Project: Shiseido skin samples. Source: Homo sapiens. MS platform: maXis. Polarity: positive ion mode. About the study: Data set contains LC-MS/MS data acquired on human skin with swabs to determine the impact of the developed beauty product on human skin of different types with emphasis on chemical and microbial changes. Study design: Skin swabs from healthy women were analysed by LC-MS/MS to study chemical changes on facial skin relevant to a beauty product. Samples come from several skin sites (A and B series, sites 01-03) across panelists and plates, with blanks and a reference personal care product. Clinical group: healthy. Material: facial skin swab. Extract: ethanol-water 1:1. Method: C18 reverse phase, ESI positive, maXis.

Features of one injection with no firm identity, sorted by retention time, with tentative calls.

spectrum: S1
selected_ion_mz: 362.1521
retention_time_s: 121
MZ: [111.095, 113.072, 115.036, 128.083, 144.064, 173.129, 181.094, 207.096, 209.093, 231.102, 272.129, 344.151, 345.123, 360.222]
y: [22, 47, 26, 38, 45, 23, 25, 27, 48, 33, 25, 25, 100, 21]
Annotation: Losses from the precursor: NH3 to 345.123. Fragments with one fitting formula: 113.072 C5H9N2O+. Candidate ion formulas, none certain: C16H25N3NaO3S+ 0.14.

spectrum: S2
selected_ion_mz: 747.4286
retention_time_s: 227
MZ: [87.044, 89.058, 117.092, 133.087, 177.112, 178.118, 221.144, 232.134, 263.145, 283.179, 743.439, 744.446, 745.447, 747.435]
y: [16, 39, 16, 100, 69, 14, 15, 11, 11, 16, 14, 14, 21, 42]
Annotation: Fragments with one fitting formula: 89.058 C4H9O2+, 87.044 C4H7O2+.

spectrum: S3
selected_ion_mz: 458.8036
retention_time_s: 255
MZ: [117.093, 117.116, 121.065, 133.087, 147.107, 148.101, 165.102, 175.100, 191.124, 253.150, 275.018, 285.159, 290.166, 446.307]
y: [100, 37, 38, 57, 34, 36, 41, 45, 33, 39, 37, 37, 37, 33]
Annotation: Fragments with one fitting formula: 117.093 C6H13O2+.

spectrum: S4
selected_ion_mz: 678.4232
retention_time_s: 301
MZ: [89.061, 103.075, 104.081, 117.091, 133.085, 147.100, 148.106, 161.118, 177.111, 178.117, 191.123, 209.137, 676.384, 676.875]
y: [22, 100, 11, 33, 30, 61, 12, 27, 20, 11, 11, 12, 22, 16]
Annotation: Fragments with one fitting formula: 148.106 C5H14N3O2+, 89.061 C4H9O2+.

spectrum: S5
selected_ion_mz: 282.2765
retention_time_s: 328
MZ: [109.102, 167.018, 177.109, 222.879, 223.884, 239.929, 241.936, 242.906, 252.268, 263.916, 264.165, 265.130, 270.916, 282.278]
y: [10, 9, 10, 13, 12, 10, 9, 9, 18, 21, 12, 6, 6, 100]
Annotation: Losses from the precursor: CH2O to 252.268. Ion formula probably C18H36NO+. A better scan would help confirm this.

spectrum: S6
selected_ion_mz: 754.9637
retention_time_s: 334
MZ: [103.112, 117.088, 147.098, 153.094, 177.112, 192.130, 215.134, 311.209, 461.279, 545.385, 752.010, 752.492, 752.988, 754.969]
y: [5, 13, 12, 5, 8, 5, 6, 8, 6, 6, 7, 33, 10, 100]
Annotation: Fragments with one fitting formula: 103.112 C6H15O+.

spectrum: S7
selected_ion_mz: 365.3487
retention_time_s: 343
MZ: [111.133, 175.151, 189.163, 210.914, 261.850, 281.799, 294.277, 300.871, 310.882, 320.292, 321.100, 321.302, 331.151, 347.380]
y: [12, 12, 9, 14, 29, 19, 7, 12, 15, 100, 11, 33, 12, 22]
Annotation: Losses from the precursor: C2H7N to 320.292. Candidate ion formulas, none certain: C23H45N2O+ 0.10.

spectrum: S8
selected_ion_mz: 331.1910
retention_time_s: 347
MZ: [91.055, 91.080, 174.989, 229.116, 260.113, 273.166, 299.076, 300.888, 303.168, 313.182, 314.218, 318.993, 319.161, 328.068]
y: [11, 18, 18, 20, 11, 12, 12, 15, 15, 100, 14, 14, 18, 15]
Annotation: Losses from the precursor: H2O to 313.182. Ion formula probably C20H27O4+. Much of the strong signal is not assigned to this ion.

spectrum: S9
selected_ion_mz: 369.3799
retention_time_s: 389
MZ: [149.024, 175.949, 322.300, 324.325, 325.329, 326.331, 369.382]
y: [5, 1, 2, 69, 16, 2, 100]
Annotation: Losses from the precursor: C2H7N to 324.325. Ion formula probably C23H49N2O+. A better scan would help confirm this. Confidence 0.53.
Possible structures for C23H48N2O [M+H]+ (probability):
- 0.35 Stearamidopropyl dimethylamine, CCCCCCCCCCCCCCCCCC(=O)NCCCN(C)C
- 0.65 something else

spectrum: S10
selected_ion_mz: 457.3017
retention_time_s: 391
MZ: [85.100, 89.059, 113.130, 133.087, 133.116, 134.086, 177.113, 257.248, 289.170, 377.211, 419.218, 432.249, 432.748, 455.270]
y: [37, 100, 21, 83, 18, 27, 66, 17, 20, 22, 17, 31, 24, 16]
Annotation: Ion formula probably C21H45O10+.

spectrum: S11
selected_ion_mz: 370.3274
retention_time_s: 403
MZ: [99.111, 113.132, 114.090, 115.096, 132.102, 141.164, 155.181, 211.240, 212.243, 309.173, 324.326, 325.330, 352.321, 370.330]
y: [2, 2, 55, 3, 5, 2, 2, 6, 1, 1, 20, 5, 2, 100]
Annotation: Tentatively 6-(hexadecanoylamino)hexanoic acid, CCCCCCCCCCCCCCCC(=O)NCCCCCC(=O)O or a related isomer (C22H43NO3, [M+H]+). Confidence 0.56.
Possible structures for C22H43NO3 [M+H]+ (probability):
- 0.12 6-(hexadecanoylamino)hexanoic acid, CCCCCCCCCCCCCCCC(=O)NCCCCCC(=O)O
- 0.88 something else

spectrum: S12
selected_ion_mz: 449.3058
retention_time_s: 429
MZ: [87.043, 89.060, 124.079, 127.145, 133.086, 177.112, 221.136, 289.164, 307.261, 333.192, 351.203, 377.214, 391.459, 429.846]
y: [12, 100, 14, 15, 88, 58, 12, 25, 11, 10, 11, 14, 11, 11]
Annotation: Fragments with one fitting formula: 89.060 C4H9O2+, 87.043 C4H7O2+.

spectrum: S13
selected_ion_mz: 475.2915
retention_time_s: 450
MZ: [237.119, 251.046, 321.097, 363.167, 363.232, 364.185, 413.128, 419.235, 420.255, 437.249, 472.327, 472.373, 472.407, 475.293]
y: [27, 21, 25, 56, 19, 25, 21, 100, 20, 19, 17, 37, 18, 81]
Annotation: Ion formula probably C28H44O4P+. A better scan would help confirm this. Much of the strong signal is not assigned to this ion.

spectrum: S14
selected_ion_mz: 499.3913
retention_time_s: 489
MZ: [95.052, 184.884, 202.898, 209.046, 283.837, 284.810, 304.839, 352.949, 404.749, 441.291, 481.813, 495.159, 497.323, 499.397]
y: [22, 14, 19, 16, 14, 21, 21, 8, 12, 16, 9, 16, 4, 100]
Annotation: Ion formula probably C27H56NaO6+. This ion alone may not settle the call. Much of the strong signal is not assigned to this ion.

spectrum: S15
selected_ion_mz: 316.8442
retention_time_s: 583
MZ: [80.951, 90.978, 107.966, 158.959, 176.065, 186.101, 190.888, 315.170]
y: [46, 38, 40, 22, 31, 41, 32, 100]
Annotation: Likely inorganic or metal-containing ion. A better scan would help confirm this. Confidence 0.62.
